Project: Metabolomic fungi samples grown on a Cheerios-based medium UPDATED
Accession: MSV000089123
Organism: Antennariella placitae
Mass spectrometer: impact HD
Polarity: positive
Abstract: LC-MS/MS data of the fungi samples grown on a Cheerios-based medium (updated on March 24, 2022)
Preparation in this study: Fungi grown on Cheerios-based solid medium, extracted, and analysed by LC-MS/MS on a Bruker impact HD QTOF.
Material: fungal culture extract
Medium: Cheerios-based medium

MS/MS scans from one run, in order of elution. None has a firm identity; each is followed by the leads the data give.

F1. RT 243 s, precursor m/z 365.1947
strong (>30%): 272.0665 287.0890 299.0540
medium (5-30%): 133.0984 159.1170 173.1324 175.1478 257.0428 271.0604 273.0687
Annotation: Small ions: 173.1324 C13H17+, 159.1170 C12H15+.

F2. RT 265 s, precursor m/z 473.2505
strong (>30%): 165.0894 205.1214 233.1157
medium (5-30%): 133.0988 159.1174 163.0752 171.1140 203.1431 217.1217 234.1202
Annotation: Small ions: 159.1174 C12H15+. Tentative formulas, best first: C25H38NaO7+, score 0.14.

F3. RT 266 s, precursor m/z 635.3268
strong (>30%): 111.0433 [C6H7O2+] 115.0736 129.0522 129.0903 [C7H13O2+] 143.0674 157.0851 [C8H13O3+] 289.1265 [C13H21O7+] 303.1422 [C14H23O7+] 403.1970 [C19H31O9+]
medium (5-30%): 225.1111 [C12H17O4+]
Annotation: Best ion formula, uncertain: C30H51O14+.

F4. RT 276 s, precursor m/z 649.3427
strong (>30%): 111.0424 129.0529 129.0894 157.0848 [C8H13O3+] 303.1424 [C14H23O7+] 417.2127 [C20H33O9+]
medium (5-30%): 225.1110 [C12H17O4+] 285.1317 [C14H21O6+] 304.1462 403.1967 [C19H31O9+]
Annotation: Likely formula C31H52O14 ([M+H]+, ion C31H53O14+).

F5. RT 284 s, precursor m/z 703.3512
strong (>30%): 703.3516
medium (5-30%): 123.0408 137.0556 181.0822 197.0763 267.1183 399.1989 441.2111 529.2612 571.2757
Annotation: [M+Na]+ of C32H56O15; best candidate, uncertain: CCC(C)C(OC(C)=O)C(=O)OC(C(=O)OC(C(=O)OC(C(=O)OCC(O)C(O)C(O)C(O)CO)C(C)CC)C(C)CC)C(C)CC. Another ion of the same compound would help confirm this.

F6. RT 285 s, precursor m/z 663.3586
strong (>30%): 111.0421 129.0895 [C7H13O2+] 303.1432 [C14H23O7+] 417.2109 [C20H33O9+]
medium (5-30%): 129.0530 157.0843 304.1451 321.1541 [C14H25O8+] 418.2169 531.2789 [C26H43O11+]
Annotation: Likely formula C32H54O14 ([M+H]+, ion C32H55O14+). Likely class: Peptidomimetics.

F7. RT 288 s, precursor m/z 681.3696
strong (>30%): 111.0419 129.0897 [C7H13O2+ from *C(OC(C)=O)C(C)CC] 157.0836 303.1431 [C14H23O7+] 321.1523 [C14H25O8+] 417.2115 [C20H33O9+]
medium (5-30%): 69.0696 [C5H9+] 129.0522 225.1098 304.1454
Annotation: Likely CCC(C)C(OC(C)=O)C(=O)OC(C(=O)OC(C(=O)OC(C(=O)OCC(O)C(O)C(O)C(O)CO)C(C)CC)C(C)CC)C(C)CC (C32H56O15, [M+H]+). Likely class: Peptidomimetics.
Possible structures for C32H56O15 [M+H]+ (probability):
- CCC(C)C(OC(C)=O)C(=O)OC(C(=O)OC(C(=O)OC(C(=O)OCC(O)C(O)C(O)C(O)CO)C(C)CC)C(C)CC)C(C)CC: 0.79
- other: 0.21

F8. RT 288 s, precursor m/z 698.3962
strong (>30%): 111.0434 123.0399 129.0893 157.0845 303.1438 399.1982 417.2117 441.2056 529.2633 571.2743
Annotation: Ion formula C32H60NO15+; adduct and structure open. Another ion of the same compound would help confirm this.

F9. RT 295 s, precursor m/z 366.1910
strong (>30%): 138.0172 [C6H4NO3+] 138.0894
medium (5-30%): 121.0599 123.0799 154.0486 [C7H8NO3+] 191.0640 224.0909 [C11H14NO4+] 234.0745 [C12H12NO4+] 234.1127 [C13H16NO3+] 320.1889
Annotation: Best ion formula, uncertain: C19H28NO6+.
Possible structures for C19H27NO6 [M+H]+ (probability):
- Harzianic acid, CCCC=CC=CC(O)=C1C(=O)C(CC(O)(C(=O)O)C(C)C)N(C)C1=O: 0.32
- CCCC=CC=CC(O)=C1C(=O)NC(CC(O)(C(=O)O)C(C)CC)C1=O (in silico): 0.06
- other: 0.62

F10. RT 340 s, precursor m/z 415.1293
strong (>30%): 345.1239 [C20H22ClO3+] 347.1201
medium (5-30%): 123.0394 123.1146 209.0736 223.0146 [C11H8ClO3+] 346.1262 373.1189 [C21H22ClO4+] 387.1367 [C22H24ClO4+] 415.1287 [C23H24ClO5+ precursor]
Annotation: Likely formula C23H23ClO5 ([M+H]+, ion C23H24ClO5+).
Possible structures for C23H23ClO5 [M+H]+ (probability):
- Rubrorotiorin, CCC(C)C=C(C)C=CC1=CC2=C(Cl)C(=O)C3(C)OC(=O)C(C(C)=O)=C3C2=CO1: 0.35
- CCC(C)C=C(C)C=CC1=CC2=C(Cl)C3=C(C(C)=O)C(=O)OC3(C)C(=O)C2=CO1: 0.16
- other: 0.49

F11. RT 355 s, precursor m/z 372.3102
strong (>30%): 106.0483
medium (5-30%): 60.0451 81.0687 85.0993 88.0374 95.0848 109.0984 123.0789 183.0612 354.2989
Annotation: Ion formula C21H42NO4+; adduct and structure open. A better scan would help confirm this. Much of the strong signal is not assigned to this ion.

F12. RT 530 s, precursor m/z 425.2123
strong (>30%): 123.0399 179.0661 [C8H12NaO3+] 181.0827 195.0969 209.0773 235.1297 [C12H20NaO3+] 237.1089 295.1487 [C14H24NaO5+]
medium (5-30%): 137.0566 425.2169 [C20H34NaO8+ precursor]
Annotation: Likely formula C20H34O8 ([M+Na]+, ion C20H34NaO8+).
